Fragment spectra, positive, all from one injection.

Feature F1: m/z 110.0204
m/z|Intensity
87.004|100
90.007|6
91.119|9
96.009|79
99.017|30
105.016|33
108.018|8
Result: No confident match or formula. Observed at 3.5 min.

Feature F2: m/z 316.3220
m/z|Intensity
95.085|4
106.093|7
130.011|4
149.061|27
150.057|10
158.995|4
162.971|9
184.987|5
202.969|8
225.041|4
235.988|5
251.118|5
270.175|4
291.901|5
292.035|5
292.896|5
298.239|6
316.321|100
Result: Ion formula probably C19H42NO2+. Observed at 3.6 min.

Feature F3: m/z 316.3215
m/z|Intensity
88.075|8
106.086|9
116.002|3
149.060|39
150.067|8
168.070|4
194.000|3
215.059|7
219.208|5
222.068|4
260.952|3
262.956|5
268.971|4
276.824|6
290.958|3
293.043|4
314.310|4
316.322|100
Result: Ion formula probably C19H42NO2+. This scan alone may not settle the call. Observed at 3.6 min.

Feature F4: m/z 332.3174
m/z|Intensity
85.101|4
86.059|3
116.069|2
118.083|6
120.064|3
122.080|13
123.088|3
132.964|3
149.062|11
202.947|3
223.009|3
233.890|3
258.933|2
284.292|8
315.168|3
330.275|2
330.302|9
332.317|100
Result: Ion formula probably C19H42NO3+. This scan alone may not settle the call. Observed at 3.6 min.

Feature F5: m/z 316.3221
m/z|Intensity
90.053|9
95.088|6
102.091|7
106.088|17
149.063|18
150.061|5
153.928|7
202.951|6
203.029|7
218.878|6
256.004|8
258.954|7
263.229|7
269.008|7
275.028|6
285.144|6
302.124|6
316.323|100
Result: Ion formula probably C19H42NO2+. This scan alone may not settle the call. Observed at 3.6 min.

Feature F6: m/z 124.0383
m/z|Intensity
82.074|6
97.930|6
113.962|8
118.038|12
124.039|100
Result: Ion formula probably C6H6NO2+. This scan alone may not settle the call. Observed at 3.7 min.

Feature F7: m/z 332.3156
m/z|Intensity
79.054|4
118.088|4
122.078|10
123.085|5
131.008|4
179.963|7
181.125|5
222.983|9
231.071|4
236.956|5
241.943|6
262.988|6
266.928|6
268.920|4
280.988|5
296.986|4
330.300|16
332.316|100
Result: Ion formula probably C19H42NO3+. This scan alone may not settle the call. Observed at 3.7 min.

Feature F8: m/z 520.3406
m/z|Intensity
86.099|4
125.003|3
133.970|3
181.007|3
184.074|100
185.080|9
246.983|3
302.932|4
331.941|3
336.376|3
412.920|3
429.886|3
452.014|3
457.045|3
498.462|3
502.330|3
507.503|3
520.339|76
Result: A weak lead: LPC 18:2, C26H50NO7P, [M+H]+. This scan alone may not settle the call. Observed at 3.7 min.
Annotated peaks: 520.339: C26H51NO7P+ precursor | 184.074: C5H15NO4P+

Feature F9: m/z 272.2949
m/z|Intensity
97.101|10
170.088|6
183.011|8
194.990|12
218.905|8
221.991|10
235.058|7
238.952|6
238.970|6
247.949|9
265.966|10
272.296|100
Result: Ion formula probably C17H38NO+. This scan alone may not settle the call. Observed at 3.7 min.

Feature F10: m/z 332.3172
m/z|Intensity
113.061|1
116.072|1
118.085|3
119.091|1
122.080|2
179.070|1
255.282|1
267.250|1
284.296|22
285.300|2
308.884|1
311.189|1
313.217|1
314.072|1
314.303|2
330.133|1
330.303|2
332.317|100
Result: Ion formula C19H42NO3+; adduct and structure open. This scan alone may not settle the call. Observed at 3.7 min.
Annotated peaks: 332.317: C19H42NO3+ precursor | 284.296: C18H38NO+ (loss of CH4O2) | 113.061: C6H9O2+

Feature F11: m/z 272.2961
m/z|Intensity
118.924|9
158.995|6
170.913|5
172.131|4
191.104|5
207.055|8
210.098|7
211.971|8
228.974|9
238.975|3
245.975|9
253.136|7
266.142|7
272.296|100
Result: Ion formula probably C17H38NO+. This scan alone may not settle the call. Observed at 3.7 min.

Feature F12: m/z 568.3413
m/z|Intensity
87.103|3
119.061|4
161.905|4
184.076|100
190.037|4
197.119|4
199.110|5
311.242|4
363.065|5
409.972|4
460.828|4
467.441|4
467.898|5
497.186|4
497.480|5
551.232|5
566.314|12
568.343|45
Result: Likely the lipid LPC 22:6 (C30H50NO7P, [M+H]+). Observed at 3.8 min.
Annotated peaks: 568.343: C30H51NO7P+ precursor | 199.110: C7H20O4P+ | 184.076: C12H10NO+

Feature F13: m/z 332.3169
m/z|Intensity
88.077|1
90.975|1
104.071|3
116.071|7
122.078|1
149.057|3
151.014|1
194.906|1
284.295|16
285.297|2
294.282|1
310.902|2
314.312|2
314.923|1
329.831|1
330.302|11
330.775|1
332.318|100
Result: Ion formula probably C19H42NO3+. Observed at 3.8 min.
Annotated peaks: 332.318: C19H42NO3+ precursor | 284.295: C18H38NO+ (loss of CH4O2) | 116.071: C5H10NO2+ | 104.071: C4H10NO2+

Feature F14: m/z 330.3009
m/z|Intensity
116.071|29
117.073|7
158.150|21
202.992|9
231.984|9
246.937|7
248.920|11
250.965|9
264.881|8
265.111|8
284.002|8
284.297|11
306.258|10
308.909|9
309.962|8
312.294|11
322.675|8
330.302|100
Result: Ion formula C19H40NO3+; adduct and structure open. Observed at 3.8 min.

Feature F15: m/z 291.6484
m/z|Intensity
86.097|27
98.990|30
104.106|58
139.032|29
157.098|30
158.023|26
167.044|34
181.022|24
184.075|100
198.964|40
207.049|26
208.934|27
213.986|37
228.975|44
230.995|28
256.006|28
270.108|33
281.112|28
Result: Not annotated. Observed at 3.9 min.

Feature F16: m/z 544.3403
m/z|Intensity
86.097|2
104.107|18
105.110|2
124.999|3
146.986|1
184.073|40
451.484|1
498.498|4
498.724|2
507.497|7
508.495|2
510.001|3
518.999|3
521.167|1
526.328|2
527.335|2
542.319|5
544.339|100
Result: A weak lead: LPC 20:4, C28H50NO7P, [M+H]+. Observed at 3.9 min.
Annotated peaks: 544.339: C28H51NO7P+ precursor | 526.328: C28H49NO6P+ (loss of H2O) | 184.073: C5H15NO4P+ | 124.999: C2H6O4P+ | 104.107: C5H14NO+ | 86.097: C5H12N+

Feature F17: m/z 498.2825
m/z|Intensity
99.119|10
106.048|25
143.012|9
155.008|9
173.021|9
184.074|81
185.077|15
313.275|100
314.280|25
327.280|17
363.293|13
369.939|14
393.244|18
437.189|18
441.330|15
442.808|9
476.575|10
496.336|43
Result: A weak lead: LPS 16:0, C22H44NO9P, [M+H]+. Observed at 4.1 min.
Annotated peaks: 313.275: C19H37O3+ (loss of C3H8NO6P) | 184.074: C5H15NO4P+ | 173.021: C3H10O6P+

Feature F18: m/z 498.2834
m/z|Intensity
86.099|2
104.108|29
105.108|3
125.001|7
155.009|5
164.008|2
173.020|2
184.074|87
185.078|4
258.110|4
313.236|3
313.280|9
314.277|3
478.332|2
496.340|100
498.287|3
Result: Ion formula probably C22H45NO9P+. Likely class: Glycerophospholipids. This scan alone may not settle the call. Observed at 4.1 min.
Annotated peaks: 498.287: C22H45NO9P+ precursor | 258.110: C8H21NO6P+ | 184.074: C5H15NO4P+ | 125.001: C2H6O4P+ | 104.108: C5H14NO+

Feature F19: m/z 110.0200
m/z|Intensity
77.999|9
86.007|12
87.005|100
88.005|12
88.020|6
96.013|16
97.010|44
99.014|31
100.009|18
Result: Likely magnesium adduct ion: MgC2H7O2Na+. This scan alone may not settle the call. Observed at 4.1 min.

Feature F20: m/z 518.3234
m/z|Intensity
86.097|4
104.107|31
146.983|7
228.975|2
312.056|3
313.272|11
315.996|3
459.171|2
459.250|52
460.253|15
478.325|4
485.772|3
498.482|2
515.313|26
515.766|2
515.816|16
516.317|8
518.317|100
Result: Neutral losses: C3H9N to 459.250. Observed at 4.1 min.

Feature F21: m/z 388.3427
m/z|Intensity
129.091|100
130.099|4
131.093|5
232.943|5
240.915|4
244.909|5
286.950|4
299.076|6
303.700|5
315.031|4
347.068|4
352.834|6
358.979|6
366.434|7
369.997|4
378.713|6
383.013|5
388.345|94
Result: Ion formula probably C22H46NO4+. Observed at 4.2 min.
Annotated peaks: 388.345: C22H46NO4+ precursor | 129.091: C7H13O2+

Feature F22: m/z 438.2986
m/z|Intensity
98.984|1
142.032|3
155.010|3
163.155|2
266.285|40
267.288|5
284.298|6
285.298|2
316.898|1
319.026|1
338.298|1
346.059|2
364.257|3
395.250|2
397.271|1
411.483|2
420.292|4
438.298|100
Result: A weak lead: LPE O-16:1, C21H44NO6P, [M+H]+. This scan alone may not settle the call. Observed at 4.2 min.
Annotated peaks: 438.298: C21H45NO6P+ precursor | 266.285: C18H36N+ (loss of C3H9O6P) | 155.010: C3H8O5P+

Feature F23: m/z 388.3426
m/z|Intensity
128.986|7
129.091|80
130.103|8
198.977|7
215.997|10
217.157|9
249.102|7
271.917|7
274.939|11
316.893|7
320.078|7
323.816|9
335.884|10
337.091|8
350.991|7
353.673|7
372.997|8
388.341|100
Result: Ion formula probably C22H46NO4+. Observed at 4.3 min.
Annotated peaks: 388.341: C22H46NO4+ precursor | 129.091: C7H13O2+

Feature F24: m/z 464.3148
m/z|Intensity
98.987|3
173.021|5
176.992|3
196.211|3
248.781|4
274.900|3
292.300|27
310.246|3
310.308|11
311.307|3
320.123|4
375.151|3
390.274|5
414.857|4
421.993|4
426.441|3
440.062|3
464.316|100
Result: Ion formula probably C23H47NO6P+. Observed at 4.5 min.

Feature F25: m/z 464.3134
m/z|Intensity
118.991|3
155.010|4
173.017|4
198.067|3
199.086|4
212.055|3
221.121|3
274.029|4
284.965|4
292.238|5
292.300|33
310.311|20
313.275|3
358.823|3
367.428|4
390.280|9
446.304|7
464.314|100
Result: Likely the lipid LPE O-18:2 (C23H46NO6P, [M+H]+). Observed at 4.5 min.
Annotated peaks: 464.314: C23H47NO6P+ precursor | 446.304: C23H45NO5P+ (loss of H2O) | 390.280: C20H41NO4P+ (loss of C3H6O2) | 313.275: C19H37O3+ (loss of C4H10NO3P) | 310.311: C20H40NO+ (loss of C3H7O5P) | 292.300: C20H38N+ (loss of C3H9O6P) | 155.010: C3H8O5P+

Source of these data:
MS platform: maXis
Sample metadata: run type: pooled QC
Project: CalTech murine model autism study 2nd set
